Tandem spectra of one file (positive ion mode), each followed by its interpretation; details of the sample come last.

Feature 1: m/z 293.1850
- ++++ (above 60% of base peak): 108.081 [C7H10N+]; 168.101 [C9H14NO2+]
- +++ (25-60%): 150.093
- ++ (5-25%): 109.085; 109.088; 119.060 [C7H7N2+]; 122.093; 124.086; 126.092; 137.061; 149.122; 166.086 [C9H12NO2+]; 169.109; 180.128; 185.058; 210.115 [C14H14N2+•]; 233.160; 276.184
ID: Ion C16H25N2O3+, likely [M+H]+ of C16H24N2O3; structure open. Confidence 0.79. Retention 310 s.

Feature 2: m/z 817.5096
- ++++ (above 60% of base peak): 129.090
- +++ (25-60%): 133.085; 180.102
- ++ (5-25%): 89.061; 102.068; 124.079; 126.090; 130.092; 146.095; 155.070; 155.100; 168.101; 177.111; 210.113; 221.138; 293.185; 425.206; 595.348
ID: Fragments with one fitting formula: 155.070 C8H11O3+, 146.095 C10H12N+. Retention 311 s.

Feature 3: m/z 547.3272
- ++++ (above 60% of base peak): 422.242 [C25H32N3O3+]
- +++ (25-60%): 255.149 [C16H19N2O+]; 423.245; 547.327 [C32H43N4O4+ precursor]
- ++ (5-25%): 129.091 [C7H13O2+]; 256.152; 300.180; 424.249
- + (below 5%): 133.085; 157.123; 180.102; 299.172
ID: Ion C32H43N4O4+, likely [M+H]+ of C32H42N4O4; structure open. Class: Tetrapyrroles and derivatives. Confidence 0.79. Retention 311 s.

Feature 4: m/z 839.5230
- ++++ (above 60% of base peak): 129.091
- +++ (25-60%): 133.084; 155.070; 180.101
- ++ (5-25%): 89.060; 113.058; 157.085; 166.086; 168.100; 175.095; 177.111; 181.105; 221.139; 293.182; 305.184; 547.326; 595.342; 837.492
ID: Fragments with one fitting formula: 157.085 C8H13O3+, 155.070 C8H11O3+, 129.091 C7H13O2+, 89.060 C4H9O2+. Retention 312 s.

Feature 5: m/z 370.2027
- ++++ (above 60% of base peak): 132.010 [C4H6NO2S+]; 264.178 [C16H26NS+]; 310.182 [C17H28NO2S+]; 324.196; 370.204 [C19H32NO4S+ precursor]
- +++ (25-60%): 86.007 [C3H4NS+]; 105.068; 108.082; 119.086 [C9H11+]; 137.059 [C8H9O2+]; 145.100; 159.116 [C12H15+]; 160.042 [C6H10NO2S+]; 163.146; 177.124; 180.097; 185.127; 213.164 [C16H21+]
ID: Ion formula probably C19H32NO4S+. This scan alone may not settle the call. Confidence 0.75. Retention 315 s.

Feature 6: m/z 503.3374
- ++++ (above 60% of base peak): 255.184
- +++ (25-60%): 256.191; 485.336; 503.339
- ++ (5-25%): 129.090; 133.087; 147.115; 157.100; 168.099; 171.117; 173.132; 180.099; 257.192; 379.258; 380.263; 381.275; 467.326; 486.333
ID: Fragments with one fitting formula: 173.132 C13H17+, 171.117 C13H15+, 157.100 C12H13+. Retention 316 s.

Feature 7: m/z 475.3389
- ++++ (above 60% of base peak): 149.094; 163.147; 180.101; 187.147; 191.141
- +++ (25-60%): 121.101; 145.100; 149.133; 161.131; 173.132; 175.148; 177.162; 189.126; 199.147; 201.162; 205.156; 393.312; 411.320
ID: Fragments with one fitting formula: 173.132 C13H17+, 163.147 C12H19+, 161.131 C12H17+, 149.133 C11H17+, 121.101 C9H13+. Retention 317 s.

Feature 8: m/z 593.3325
- ++++ (above 60% of base peak): 180.101 [C10H14NO2+]
- +++ (25-60%): 299.174 [C18H23N2O2+]
- ++ (5-25%): 136.112 [C9H14N+]; 181.104; 259.179 [C16H23N2O+]; 300.179; 303.169 [C17H23N2O3+]; 345.179 [C19H25N2O4+]; 347.159 [C18H23N2O5+]; 426.271; 468.247 [C26H34N3O5+]; 470.263 [C26H36N3O5+]
- + (below 5%): 301.155; 304.173; 348.162; 424.257 [C25H34N3O3+]; 469.251; 471.265
ID: [M+H]+ of C33H44N4O6; best candidate, uncertain: Urobilinogen, CCC1=C(C)C(Cc2[nH]c(Cc3[nH]c(CC4NC(=O)C(C)=C4CC)c(C)c3CCC(=O)O)c(CCC(=O)O)c2C)NC1=O. Class: Tetrapyrroles and derivatives. Confidence 0.59. Retention 318 s.
Candidates for C33H44N4O6 [M+H]+, with the chance of each: Urobilinogen, CCC1=C(C)C(Cc2[nH]c(Cc3[nH]c(CC4NC(=O)C(C)=C4CC)c(C)c3CCC(=O)O)c(CCC(=O)O)c2C)NC1=O (59%) | CCC1=C(C)C(Cc2[nH]c(Cc3[nH]c(CC4NC(=O)C(CC)=C4C)c(C)c3CCC(=O)O)c(CCC(=O)O)c2C)NC1=O (8%) | not listed (33%)

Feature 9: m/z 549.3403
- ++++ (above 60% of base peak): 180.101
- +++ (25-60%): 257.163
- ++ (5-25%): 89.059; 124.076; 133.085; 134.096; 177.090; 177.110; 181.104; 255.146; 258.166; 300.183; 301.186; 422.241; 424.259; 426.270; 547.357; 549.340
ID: Fragments with one fitting formula: 134.096 C9H12N+, 124.076 C7H10NO+, 89.059 C4H9O2+. Retention 319 s.

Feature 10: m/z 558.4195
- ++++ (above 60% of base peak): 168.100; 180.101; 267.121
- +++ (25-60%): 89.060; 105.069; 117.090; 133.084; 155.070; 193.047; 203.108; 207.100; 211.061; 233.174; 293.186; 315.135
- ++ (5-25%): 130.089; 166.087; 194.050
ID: Fragments with one fitting formula: 155.070 C8H11O3+, 105.069 C8H9+, 89.060 C4H9O2+. Retention 320 s.

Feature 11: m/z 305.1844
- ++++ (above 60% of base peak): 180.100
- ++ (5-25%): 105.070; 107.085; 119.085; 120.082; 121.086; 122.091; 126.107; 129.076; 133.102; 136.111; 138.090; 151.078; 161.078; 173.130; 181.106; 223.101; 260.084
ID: Fragments with one fitting formula: 136.111 C9H14N+, 121.086 C5H13O3+, 119.085 C9H11+, 107.085 C8H11+, 105.070 C8H9+. Retention 328 s.

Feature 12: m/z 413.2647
- ++++ (above 60% of base peak): 413.264 [C24H38NaO4+ precursor]
- ++ (5-25%): 95.086; 107.085 [C8H11+]; 133.100 [C10H13+]; 147.116 [C11H15+]; 161.129; 163.146; 175.147 [C13H19+]; 201.162; 271.221; 339.270; 357.276
- + (below 5%): 135.117 [C10H15+]; 149.130; 157.100 [C12H13+]; 159.117 [C12H15+]; 215.178 [C16H23+]; 394.207
ID: Ion C24H38NaO4+, likely [M+Na]+ of C24H38O4; structure open. Class: Steroids and steroid derivatives. Confidence 0.82. Retention 331 s.
Candidates for C24H38O4 [M+Na]+, with the chance of each: Apocholic acid, CC(CCC(=O)O)C1CCC2=C3CCC4CC(O)CCC4(C)C3CC(O)C21C (25%) | not listed (75%)

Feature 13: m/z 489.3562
- ++++ (above 60% of base peak): 189.164 [C14H21+]; 201.162; 205.158 [C14H21O+]
- +++ (25-60%): 161.132 [C12H17+]; 177.162 [C13H21+]; 219.174 [C15H23O+]; 407.332; 425.339 [C29H45O2+]
- ++ (5-25%): 119.083; 121.100 [C9H13+]; 173.133 [C13H17+]; 175.148 [C13H19+]; 180.101; 187.146; 191.178; 203.177; 207.174 [C14H23O+]; 453.334 [C30H45O3+]
ID: [M+H]+ of C30H48O5; probably euscaphic acid, CC1CCC2(C(=O)O)CCC3(C)C(=CCC4C5(C)CC(O)C(O)C(C)(C)C5CCC43C)C2C1(C)O or a near isomer. Class: Prenol lipids. Confidence 0.89. Retention 331 s.
Candidates for C30H48O5 [M+H]+, with the chance of each: euscaphic acid, CC1CCC2(C(=O)O)CCC3(C)C(=CCC4C5(C)CC(O)C(O)C(C)(C)C5CCC43C)C2C1(C)O (47%) | arjunic acid, CC1(C)CCC2(C(=O)O)CCC3(C)C(=CCC4C5(C)CC(O)C(O)C(C)(C)C5CCC43C)C2C1O (7%) | CC(C(=O)O)C1(O)CCC2C3=CCC4C5(C)CC(O)C(O)C(C)(C)C5CCC4(C)C3(C)CCC21C (4%) | CC1(C)CCC2(C(=O)O)CCC3(C)C(=CCC4C5(C)CC(O)C(O)C(C)(C)C5CCC43C)C2(O)C1 (4%) | not listed (38%)

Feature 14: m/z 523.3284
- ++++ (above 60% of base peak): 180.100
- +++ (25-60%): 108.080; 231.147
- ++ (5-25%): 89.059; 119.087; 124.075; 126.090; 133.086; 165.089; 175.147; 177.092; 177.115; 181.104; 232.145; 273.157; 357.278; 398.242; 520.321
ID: Fragments with one fitting formula: 124.075 C7H10NO+, 108.080 C7H10N+. Retention 336 s.

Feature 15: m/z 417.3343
- ++++ (above 60% of base peak): 357.277 [C24H37O2+]
- +++ (25-60%): 109.102; 119.084 [C9H11+]; 121.100 [C9H13+]; 135.117 [C10H15+]; 145.100 [C11H13+]; 147.116 [C11H15+]; 159.116 [C12H15+]; 161.133 [C12H17+]; 175.147 [C13H19+]; 187.150; 215.179 [C16H23+]; 255.211 [C19H27+]; 261.183; 358.281; 415.279
- ++ (5-25%): 149.134; 398.337
ID: Ion formula probably C27H45O3+. Confidence 0.59. Retention 337 s.

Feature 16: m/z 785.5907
- ++++ (above 60% of base peak): 355.262 [C24H35O2+]; 357.278 [C24H37O2+]; 373.273 [C24H37O3+]
- +++ (25-60%): 309.256 [C23H33+]; 374.276; 391.283 [C24H39O4+]
- ++ (5-25%): 310.259; 337.251 [C24H33O+]; 338.254; 339.265 [C24H35O+]; 356.265; 358.281; 375.284; 392.287
- + (below 5%): 135.116 [C10H15+]; 161.132 [C12H17+]; 215.179 [C16H23+]; 359.284
ID: Ion formula probably C48H81O8+. Confidence 0.58. Retention 340 s.

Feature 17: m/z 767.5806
- ++++ (above 60% of base peak): 355.262 [C24H35O2+]; 357.277 [C24H37O2+]; 373.272 [C24H37O3+]
- +++ (25-60%): 309.255 [C23H33+]; 374.275; 391.284 [C24H39O4+]
- ++ (5-25%): 180.101; 215.180 [C16H23+]; 310.261; 337.254; 339.264; 356.265; 358.281; 375.283; 377.228; 377.262; 379.276; 392.287
ID: Tentatively CC(CCC(=O)OC1CCC2(C)C(C1)CC(O)C1C2CCC2(C)C(C(C)CCC(=O)O)CCC12)C1CCC2C3C(O)CC4CC(O)CCC4(C)C3CCC12C or a related isomer (C48H78O7, [M+H]+). Class: Steroids and steroid derivatives. Confidence 0.52. Retention 341 s.
Candidates for C48H78O7 [M+H]+, with the chance of each: CC(CCC(=O)OC1CCC2(C)C(CCC3C2CC(O)C2(C)C(C(C)CCC(=O)O)CCC32)C1)C1CCC2C3CCC4CC(O)CCC4(C)C3CC(O)C12C (10%) | CC(CCC(=O)OC1CCC2(C)C(C1)CC(O)C1C2CCC2(C)C(C(C)CCC(=O)O)CCC12)C1CCC2C3C(O)CC4CC(O)CCC4(C)C3CCC12C (10%) | CC(CCC(=O)O)C1CCC2C3C(O)CC4CC(OC(=O)CCC(C)C5CCC6C7CCC8CC(O)CCC8(C)C7CC(O)C56C)CCC4(C)C3CCC12C (4%) | CC(CCC(=O)OC1CCC2(C)C(CCC3C2CC(O)C2(C)C(C(C)CCC(=O)O)CCC32)C1)C1CCC2C3C(O)CC4CC(O)CCC4(C)C3CCC12C (3%) | not listed (73%)

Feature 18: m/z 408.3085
- ++++ (above 60% of base peak): 309.255 [C23H33+]; 355.262 [C24H35O2+]
- +++ (25-60%): 145.100 [C11H13+]; 147.116 [C11H15+]; 199.147 [C15H19+]; 310.259; 325.250 [C23H33O+]; 337.251 [C24H33O+]; 371.257
- ++ (5-25%): 149.131 [C11H17+]; 159.117 [C12H15+]; 201.162; 213.161; 215.177; 319.241 [C24H31+]; 327.263; 356.264; 373.271 [C24H37O3+]
ID: [M+NH4]+ of C24H38O4; best candidate, uncertain: 12-Ketolithocholic acid, CC(CCC(=O)O)C1CCC2C3CCC4CC(O)CCC4(C)C3CC(=O)C12C. Class: Steroids and steroid derivatives. Confidence 0.55. Retention 345 s.
Candidates for C24H38O4 [M+NH4]+, with the chance of each: 12-Ketolithocholic acid, CC(CCC(=O)O)C1CCC2C3CCC4CC(O)CCC4(C)C3CC(=O)C12C (55%) | 7beta-Hydroxy-12-oxo-5beta-cholan-24-oic Acid, CC(CCC(=O)O)C1CCC2C3C(O)CC4CCCCC4(C)C3CC(=O)C12C (7%) | 3a,7k-chenodeoxy-cholic-acid, CC(CCC(=O)O)C1CCC2C3C(=O)CC4CC(O)CCC4(C)C3CCC12C (6%) | not listed (32%)

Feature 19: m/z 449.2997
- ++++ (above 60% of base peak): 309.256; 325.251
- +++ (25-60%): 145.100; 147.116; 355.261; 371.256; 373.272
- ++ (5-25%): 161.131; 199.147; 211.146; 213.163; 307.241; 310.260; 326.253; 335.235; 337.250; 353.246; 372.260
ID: Tentative formulas, best first: C25H41N2O5+ 0.61. Assuming C25H41N2O5+: fragment formulas: 373.272 C24H37O3+, 371.256 C24H35O3+, 355.261 C24H35O2+, 353.246 C24H33O2+, 337.250 C24H33O+, 335.235 C24H31O+, 325.251 C23H33O+, 309.256 C23H33+, 307.241 C23H31+, 213.163 C16H21+, 199.147 C15H19+, 161.131 C12H17+, 147.116 C11H15+. Retention 347 s.

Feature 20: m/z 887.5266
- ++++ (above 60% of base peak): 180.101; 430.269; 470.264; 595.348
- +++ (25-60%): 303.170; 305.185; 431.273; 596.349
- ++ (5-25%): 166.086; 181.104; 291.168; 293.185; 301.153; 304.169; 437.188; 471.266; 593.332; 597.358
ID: Fragments with one fitting formula: 166.086 C9H12NO2+. Retention 349 s.

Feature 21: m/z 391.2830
- ++++ (above 60% of base peak): 145.100 [C11H13+]; 309.256 [C23H33+]
- +++ (25-60%): 91.055 [C7H7+]; 133.101 [C10H13+]; 147.115 [C11H15+]; 159.116 [C12H15+]; 161.131 [C12H17+]; 199.146; 201.163 [C15H21+]; 213.162 [C16H21+]; 215.179 [C16H23+]; 298.272; 325.251 [C23H33O+]; 337.251 [C24H33O+]; 355.262 [C24H35O2+]
- ++ (5-25%): 119.084 [C9H11+]; 327.265; 353.245
ID: [M+H]+ of C24H38O4; best candidate, uncertain: 12-Ketolithocholic acid, CC(CCC(=O)O)C1CCC2C3CCC4CC(O)CCC4(C)C3CC(=O)C12C. Class: Steroids and steroid derivatives. Confidence 0.51. Retention 349 s.
Candidates for C24H38O4 [M+H]+, with the chance of each: 12-Ketolithocholic acid, CC(CCC(=O)O)C1CCC2C3CCC4CC(O)CCC4(C)C3CC(=O)C12C (51%) | 7beta-Hydroxy-12-oxo-5beta-cholan-24-oic Acid, CC(CCC(=O)O)C1CCC2C3C(O)CC4CCCCC4(C)C3CC(=O)C12C (4%) | not listed (45%)

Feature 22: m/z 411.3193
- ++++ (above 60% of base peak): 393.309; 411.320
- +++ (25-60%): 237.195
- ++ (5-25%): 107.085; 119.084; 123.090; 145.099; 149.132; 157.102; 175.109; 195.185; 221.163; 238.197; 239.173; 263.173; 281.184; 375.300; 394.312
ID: Neutral losses: H2O to 393.309. Tentative formulas, best first: C23H43N2O4+ 0.83. Top candidate: [M+H]+ of C23H42N2O4. Assuming C23H43N2O4+: fragment formulas: 393.309 C23H41N2O3+, 375.300 C23H39N2O2+, 281.184 C15H25N2O3+, 237.195 C14H25N2O+, 221.163 C13H21N2O+, 195.185 C12H23N2+, 157.102 C12H13+, 149.132 C11H17+, 107.085 C8H11+. Retention 354 s.

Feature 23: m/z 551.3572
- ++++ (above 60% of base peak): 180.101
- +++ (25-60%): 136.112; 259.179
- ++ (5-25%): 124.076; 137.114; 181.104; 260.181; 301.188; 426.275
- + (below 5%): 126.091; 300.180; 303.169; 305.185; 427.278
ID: Fragments with one fitting formula: 136.112 C9H14N+, 124.076 C7H10NO+. Retention 356 s.

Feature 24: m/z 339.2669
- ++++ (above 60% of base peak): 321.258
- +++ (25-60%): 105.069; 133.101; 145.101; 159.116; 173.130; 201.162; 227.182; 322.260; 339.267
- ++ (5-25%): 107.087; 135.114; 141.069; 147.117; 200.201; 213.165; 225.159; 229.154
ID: Ion formula probably C24H35O+. Retention 364 s.

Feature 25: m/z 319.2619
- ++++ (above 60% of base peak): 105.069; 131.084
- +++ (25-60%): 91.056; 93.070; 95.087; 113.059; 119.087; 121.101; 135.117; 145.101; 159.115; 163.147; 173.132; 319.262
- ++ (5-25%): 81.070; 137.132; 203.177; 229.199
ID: Ion formula C21H35O2+; adduct and structure open. Retention 367 s.

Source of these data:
Source: Homo sapiens
MS platform: maXis (Bruker Daltonics maXis series)
Study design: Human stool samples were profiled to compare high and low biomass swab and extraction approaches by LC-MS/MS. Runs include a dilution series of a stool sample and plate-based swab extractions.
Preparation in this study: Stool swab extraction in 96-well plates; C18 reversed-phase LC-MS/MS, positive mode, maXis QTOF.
Material: human stool
Dose: dilution factor 2
Dataset: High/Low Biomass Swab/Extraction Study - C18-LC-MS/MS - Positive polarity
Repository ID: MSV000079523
